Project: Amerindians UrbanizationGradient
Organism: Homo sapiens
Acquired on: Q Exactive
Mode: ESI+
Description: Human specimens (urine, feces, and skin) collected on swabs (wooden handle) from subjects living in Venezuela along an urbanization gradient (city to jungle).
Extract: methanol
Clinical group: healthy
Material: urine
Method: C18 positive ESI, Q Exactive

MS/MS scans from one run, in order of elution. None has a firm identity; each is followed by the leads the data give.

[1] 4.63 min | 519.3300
519.3310/100 "C28H48NaO7+ precursor"
95.0857/15 "C7H11+"
307.2637/13 "C20H35O2+"
289.2157/12
501.3221/8 "C28H46NaO6+ loss of H2O"
81.0702/8 "C6H9+"
307.2273/8 "C19H31O3+"
109.1014/7 "C8H13+"
290.2206/7
140.0684/6
83.0859/6 "C6H11+"
343.2251/6 "C20H32NaO3+"
93.0702/6 "C7H9+"
121.1011/6 "C9H13+"
107.0860/5 "C8H11+"
123.1172/5 "C9H15+"
135.1170/5 "C10H15+"
71.0860/5 "C5H11+"
221.1546/5 "C14H21O2+"
163.1493/4 "C12H19+"
69.0704/4 "C5H9+"
147.1171/3 "C11H15+"
Call: Best ion formula, uncertain: C28H48NaO7+. This scan alone may not settle the call.

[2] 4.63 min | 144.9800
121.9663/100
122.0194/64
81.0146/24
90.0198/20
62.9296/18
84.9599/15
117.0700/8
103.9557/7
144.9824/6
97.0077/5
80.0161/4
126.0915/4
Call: Likely inorganic or metal-containing ion. This scan alone may not settle the call.

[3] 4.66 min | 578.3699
138.0551/100 "C7H8NO2+"
204.0870/99 "C8H14NO5+"
126.0551/46 "C6H8NO2+"
186.0764/42 "C8H12NO4+"
168.0658/41 "C8H10NO3+"
144.0658/18 "C6H10NO3+"
357.2800/9 "C24H37O2+"
84.0446/8 "C4H6NO+"
135.1169/6 "C10H15+"
95.0856/5 "C7H11+"
98.0602/5 "C5H8NO+"
107.0857/5 "C8H11+"
81.0703/5 "C6H9+"
149.1327/4 "C11H17+"
222.0983/4 "C8H16NO6+"
215.1800/4 "C16H23+"
Call: Best ion formula, uncertain: C32H52NO8+.
Possible structures for C32H53NO9 [M+H-H2O]+ (probability): CC(=O)NC1C(OC2CC3C4CCC(C(C)CCC(=O)O)C4(C)CCC3C3(C)CCC(O)CC23)OC(CO)C(O)C1O: 0.30 | CC(=O)NC1C(OC2CCC3(C)C(C2)CC(O)C2C3CCC3(C)C(C(C)CCC(=O)O)CCC23)OC(CO)C(O)C1O: 0.04 | other: 0.66
